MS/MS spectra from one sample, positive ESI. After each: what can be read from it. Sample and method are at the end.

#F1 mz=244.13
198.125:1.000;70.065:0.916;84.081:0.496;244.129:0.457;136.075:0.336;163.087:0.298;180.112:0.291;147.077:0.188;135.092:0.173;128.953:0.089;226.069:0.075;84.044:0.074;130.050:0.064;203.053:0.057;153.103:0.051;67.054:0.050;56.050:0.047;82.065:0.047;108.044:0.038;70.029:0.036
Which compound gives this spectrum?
By mass alone: 153.103 C8H13N2O+, 147.077 C5H11N2O3+, 135.092 C8H11N2+, 130.050 C5H8NO3+, 84.081 C5H10N+, 84.044 C4H6NO+, 70.065 C4H8N+. Commonly read as 84.081 (lysine or pipecolate immonium), 70.065 (proline immonium), though other structures fit. No confident formula. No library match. Retention 645 s.

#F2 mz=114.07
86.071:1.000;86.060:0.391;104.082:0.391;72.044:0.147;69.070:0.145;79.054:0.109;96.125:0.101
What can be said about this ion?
No confident formula. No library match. Retention 643 s.

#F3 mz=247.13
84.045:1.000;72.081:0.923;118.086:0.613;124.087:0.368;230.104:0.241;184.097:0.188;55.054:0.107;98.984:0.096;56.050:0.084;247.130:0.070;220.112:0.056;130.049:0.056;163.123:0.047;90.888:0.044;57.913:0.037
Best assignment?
By mass alone: 124.087 C6H10N3+, 118.086 C5H12NO2+, 84.045 C4H6NO+, 72.081 C4H10N+, 56.050 C3H6N+, 55.054 C4H7+. Commonly read as 84.045 (glutamate or glutamine fragment), though other structures fit. No confident formula. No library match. Retention 642 s.

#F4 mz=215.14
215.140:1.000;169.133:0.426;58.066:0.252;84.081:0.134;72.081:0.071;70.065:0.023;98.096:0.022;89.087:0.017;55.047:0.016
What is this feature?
By mass alone: 169.133 C9H17N2O+, 98.096 C6H12N+, 84.081 C5H10N+, 72.081 C4H10N+, 70.065 C4H8N+, 58.066 C3H8N+. Commonly read as 84.081 (lysine or pipecolate immonium), though other structures fit. No confident formula. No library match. Retention 643 s.

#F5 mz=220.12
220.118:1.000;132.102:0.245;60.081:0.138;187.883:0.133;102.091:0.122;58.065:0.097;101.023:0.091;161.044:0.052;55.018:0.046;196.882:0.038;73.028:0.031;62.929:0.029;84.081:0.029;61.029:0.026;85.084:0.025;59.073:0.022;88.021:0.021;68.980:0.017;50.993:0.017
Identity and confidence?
By mass alone: 132.102 C6H14NO2+, 102.091 C5H12NO+, 84.081 C5H10N+, 61.029 C2H5O2+, 60.081 C3H10N+, 58.065 C3H8N+, 55.018 C3H3O+. No confident formula. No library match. Retention 642 s.

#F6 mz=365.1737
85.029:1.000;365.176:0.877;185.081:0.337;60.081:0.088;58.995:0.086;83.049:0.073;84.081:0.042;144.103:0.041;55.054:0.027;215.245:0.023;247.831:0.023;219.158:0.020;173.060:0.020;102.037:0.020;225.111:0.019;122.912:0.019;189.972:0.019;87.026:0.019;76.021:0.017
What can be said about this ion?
By mass alone: 85.029 C4H5O2+, 83.049 C5H7O+, 60.081 C3H10N+. Commonly read as 85.029 (the acylcarnitine marker), though other structures fit. No confident formula. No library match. Retention 646 s.

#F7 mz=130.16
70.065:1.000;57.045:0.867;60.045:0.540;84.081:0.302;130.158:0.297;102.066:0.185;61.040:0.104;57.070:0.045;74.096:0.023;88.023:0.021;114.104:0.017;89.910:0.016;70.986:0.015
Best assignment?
No confident formula. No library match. Retention 646 s.

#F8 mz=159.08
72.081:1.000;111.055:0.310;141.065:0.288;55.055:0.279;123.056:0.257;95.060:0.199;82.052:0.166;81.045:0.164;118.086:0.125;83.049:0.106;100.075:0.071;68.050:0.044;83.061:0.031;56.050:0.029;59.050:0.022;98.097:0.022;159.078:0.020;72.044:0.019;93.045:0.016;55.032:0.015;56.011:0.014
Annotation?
By mass alone: 83.049 C5H7O+, 55.055 C4H7+. No confident formula. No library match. Retention 645 s.

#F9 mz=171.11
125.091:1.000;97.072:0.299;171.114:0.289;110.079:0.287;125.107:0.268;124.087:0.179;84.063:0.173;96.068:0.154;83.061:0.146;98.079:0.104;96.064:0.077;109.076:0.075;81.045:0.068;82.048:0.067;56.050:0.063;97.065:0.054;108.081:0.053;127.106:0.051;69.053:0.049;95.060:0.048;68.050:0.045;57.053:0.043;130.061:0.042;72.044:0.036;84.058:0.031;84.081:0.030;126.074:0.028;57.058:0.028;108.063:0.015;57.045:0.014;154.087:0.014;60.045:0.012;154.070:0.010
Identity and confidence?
By mass alone: 124.087 C6H10N3+. No confident formula. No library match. Retention 643 s.

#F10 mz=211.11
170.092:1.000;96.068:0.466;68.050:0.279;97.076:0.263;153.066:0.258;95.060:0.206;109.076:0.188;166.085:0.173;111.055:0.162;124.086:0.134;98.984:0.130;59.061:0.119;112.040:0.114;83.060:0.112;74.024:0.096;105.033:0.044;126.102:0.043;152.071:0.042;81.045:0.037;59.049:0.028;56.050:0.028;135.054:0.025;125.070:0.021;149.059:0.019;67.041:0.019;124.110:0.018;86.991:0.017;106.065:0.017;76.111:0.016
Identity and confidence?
By mass alone: 153.066 C7H9N2O2+, 112.040 C5H6NO2+, 59.061 C2H7N2+. No confident formula. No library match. Retention 645 s.

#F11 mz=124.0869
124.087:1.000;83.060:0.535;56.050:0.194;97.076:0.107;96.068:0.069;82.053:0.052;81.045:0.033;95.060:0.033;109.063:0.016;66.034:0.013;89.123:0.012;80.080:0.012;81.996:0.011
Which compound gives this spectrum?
By mass alone: 97.076 C5H9N2+, 95.060 C5H7N2+, 83.060 C4H7N2+, 81.045 C4H5N2+, 56.050 C3H6N+. No confident formula. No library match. Retention 644 s.

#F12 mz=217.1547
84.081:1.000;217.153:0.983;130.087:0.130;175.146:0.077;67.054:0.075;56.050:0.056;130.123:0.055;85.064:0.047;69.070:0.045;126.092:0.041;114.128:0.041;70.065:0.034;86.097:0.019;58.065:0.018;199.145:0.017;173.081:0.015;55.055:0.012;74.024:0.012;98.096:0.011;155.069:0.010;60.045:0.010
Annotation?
By mass alone: 84.081 C5H10N+, 67.054 C5H7+, 56.050 C3H6N+. Commonly read as 84.081 (lysine or pipecolate immonium), though other structures fit. No confident formula. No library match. Retention 642 s.

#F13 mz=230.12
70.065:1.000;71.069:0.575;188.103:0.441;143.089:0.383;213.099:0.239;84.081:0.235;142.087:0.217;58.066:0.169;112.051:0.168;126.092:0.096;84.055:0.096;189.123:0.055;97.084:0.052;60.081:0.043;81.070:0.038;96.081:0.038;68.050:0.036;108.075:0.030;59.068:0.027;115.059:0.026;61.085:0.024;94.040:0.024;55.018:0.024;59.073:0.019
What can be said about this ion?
By mass alone: 142.087 C7H12NO2+, 126.092 C7H12NO+, 84.081 C5H10N+, 70.065 C4H8N+, 58.066 C3H8N+. Commonly read as 84.081 (lysine or pipecolate immonium), 70.065 (proline immonium), though other structures fit. No confident formula. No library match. Retention 644 s.

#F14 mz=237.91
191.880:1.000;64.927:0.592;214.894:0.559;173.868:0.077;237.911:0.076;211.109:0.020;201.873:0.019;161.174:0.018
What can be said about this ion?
Likely inorganic or metal-containing ion. Retention 646 s.

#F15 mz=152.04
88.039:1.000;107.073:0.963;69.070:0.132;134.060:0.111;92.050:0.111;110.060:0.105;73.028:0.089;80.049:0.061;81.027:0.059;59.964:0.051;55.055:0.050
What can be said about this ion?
By mass alone: 92.050 C6H6N+, 80.049 C5H6N+. No confident formula. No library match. Retention 646 s.

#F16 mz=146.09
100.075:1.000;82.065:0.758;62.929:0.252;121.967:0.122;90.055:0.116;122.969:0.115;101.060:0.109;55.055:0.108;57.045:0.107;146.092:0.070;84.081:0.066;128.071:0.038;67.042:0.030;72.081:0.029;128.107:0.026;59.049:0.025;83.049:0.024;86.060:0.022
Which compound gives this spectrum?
No confident formula. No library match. Retention 645 s.

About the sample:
Organism: Homo sapiens
Instrument: Q Exactive
Sample: clinical group: resistant hypertension patients; material: urine; method: pHILIC, Q Exactive, positive mode MS/MS; extract: chloroform/methanol/water (1:3:1); smoking: ExSmoker
Title: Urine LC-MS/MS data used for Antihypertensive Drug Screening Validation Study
